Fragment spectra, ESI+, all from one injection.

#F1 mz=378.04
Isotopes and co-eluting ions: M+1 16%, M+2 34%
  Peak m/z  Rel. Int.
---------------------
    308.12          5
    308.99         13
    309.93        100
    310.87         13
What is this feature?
Ion formula probably C15H17Cl3N3O2+. What was isolated is the M+2 isotope of that ion. Eluted at 15.3 min. Energy setting: 35.

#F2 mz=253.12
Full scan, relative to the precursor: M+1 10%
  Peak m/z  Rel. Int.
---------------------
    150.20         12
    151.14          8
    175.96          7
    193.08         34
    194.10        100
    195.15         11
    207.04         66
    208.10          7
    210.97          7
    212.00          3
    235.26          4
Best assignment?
Ion formula probably C12H17N2O4+. This spectrum alone may not be enough to confirm it. Eluted at 16.8 min. Energy setting: 35.

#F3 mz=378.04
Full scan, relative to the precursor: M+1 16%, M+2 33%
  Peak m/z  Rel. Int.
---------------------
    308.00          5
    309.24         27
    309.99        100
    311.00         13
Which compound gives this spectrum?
Ion formula probably C15H17Cl3N3O2+. What was isolated is the M+2 isotope of that ion. Eluted at 16.1 min. Energy setting: 35.

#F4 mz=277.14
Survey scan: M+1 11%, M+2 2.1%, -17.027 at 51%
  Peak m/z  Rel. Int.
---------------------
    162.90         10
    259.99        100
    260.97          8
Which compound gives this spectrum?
Ion formula C11H21N2O6+; adduct and structure open. This scan alone may not settle the call. Eluted at 18.9 min. Energy setting: 35.

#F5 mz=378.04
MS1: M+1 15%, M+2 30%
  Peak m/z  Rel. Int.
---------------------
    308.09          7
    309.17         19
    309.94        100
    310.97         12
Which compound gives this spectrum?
Ion formula probably C15H17Cl3N3O2+. What was isolated is the M+2 isotope of that ion. Eluted at 15.2 min. Energy setting: 35.

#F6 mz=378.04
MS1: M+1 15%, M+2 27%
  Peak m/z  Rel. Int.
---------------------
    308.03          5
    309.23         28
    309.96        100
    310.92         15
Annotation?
Ion formula probably C15H17Cl3N3O2+. What was isolated is the M+2 isotope of that ion. Eluted at 16.5 min. Energy setting: 35.

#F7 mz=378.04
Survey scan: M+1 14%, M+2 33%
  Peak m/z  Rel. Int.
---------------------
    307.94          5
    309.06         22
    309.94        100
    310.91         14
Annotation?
Ion formula probably C15H17Cl3N3O2+. What was isolated is the M+2 isotope of that ion. Eluted at 15.7 min. Energy setting: 35.

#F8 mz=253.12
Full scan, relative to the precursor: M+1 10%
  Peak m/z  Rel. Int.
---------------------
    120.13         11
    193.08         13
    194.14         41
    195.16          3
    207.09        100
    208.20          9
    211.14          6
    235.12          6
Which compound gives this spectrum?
Ion formula probably C12H17N2O4+. This spectrum alone may not be enough to confirm it. Eluted at 16.9 min. Energy setting: 35.

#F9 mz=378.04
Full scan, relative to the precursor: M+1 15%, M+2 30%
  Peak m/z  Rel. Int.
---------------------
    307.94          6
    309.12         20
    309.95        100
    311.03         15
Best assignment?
Ion formula probably C15H17Cl3N3O2+. What was isolated is the M+2 isotope of that ion. Eluted at 15.5 min. Energy setting: 35.

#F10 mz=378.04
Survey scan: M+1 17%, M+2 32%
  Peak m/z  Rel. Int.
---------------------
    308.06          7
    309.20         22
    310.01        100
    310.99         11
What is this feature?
Ion formula probably C15H17Cl3N3O2+. What was isolated is the M+2 isotope of that ion. Eluted at 15.6 min. Energy setting: 35.

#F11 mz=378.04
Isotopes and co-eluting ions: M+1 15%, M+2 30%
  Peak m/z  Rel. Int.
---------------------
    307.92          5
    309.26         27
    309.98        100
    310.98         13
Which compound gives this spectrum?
Ion formula probably C15H17Cl3N3O2+. What was isolated is the M+2 isotope of that ion. Eluted at 16.4 min. Energy setting: 35.

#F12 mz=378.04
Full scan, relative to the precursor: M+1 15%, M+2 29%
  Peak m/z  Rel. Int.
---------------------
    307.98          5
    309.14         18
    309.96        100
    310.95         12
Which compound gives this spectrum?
Ion formula probably C15H17Cl3N3O2+. What was isolated is the M+2 isotope of that ion. Eluted at 15.8 min. Energy setting: 35.

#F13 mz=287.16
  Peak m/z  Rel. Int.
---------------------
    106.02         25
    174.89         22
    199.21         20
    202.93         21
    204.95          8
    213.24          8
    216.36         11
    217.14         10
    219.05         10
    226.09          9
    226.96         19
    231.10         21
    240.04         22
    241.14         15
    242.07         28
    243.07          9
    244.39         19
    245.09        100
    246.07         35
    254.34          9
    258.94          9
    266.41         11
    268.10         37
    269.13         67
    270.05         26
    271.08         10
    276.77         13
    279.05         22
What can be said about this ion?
Ion formula probably C18H23O3+. This spectrum alone may not be enough to confirm it. Eluted at 17.5 min. Energy setting: 35.

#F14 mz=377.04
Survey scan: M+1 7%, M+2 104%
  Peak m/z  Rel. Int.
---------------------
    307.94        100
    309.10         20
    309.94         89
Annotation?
Ion formula probably C15H17Cl3N3O2+. What was isolated is the M+1 isotope of that ion. Eluted at 17.2 min. Energy setting: 35.

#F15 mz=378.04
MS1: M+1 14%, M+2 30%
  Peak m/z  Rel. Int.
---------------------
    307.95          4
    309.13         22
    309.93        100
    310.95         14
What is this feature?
Ion formula probably C15H17Cl3N3O2+. What was isolated is the M+2 isotope of that ion. Eluted at 16.0 min. Energy setting: 35.

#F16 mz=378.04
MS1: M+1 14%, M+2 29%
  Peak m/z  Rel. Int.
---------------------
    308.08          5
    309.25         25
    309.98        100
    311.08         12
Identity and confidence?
Likely Prochloraz, CCCN(CCOc1c(Cl)cc(Cl)cc1Cl)C(=O)n1ccnc1 (C15H16Cl3N3O2, [M+H]+). What was isolated is the M+2 isotope of that ion. Eluted at 15.4 min. Energy setting: 35.

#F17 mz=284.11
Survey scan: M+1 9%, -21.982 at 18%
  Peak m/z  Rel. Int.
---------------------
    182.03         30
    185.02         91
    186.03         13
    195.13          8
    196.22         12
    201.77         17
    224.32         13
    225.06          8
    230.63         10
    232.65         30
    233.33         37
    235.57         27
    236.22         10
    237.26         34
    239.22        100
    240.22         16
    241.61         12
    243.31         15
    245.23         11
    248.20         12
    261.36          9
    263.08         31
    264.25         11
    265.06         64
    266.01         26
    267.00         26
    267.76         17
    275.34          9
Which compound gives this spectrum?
Ion formula probably C11H19NNaO6+. This ion alone may not settle the call. Eluted at 17.9 min. Energy setting: 35.

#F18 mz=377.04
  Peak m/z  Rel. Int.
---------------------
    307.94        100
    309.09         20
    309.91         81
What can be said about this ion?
Ion formula probably C15H17Cl3N3O2+. What was isolated is the M+1 isotope of that ion. Eluted at 17.0 min. Energy setting: 35.

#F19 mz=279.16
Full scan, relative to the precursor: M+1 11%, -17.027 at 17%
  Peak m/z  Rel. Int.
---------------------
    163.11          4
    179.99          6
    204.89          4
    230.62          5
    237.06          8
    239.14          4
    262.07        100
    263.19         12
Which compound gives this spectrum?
Ion formula probably C11H23N2O6+. This scan alone may not settle the call. Eluted at 17.9 min. Energy setting: 35.

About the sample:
Species named by the depositors: Lotus japonicus
Instrument: LTQ-FT (Thermo Fisher Scientific)
This injection: organism: Lotus japonicus; ecotype: MG-20; tissue: flower
Dataset: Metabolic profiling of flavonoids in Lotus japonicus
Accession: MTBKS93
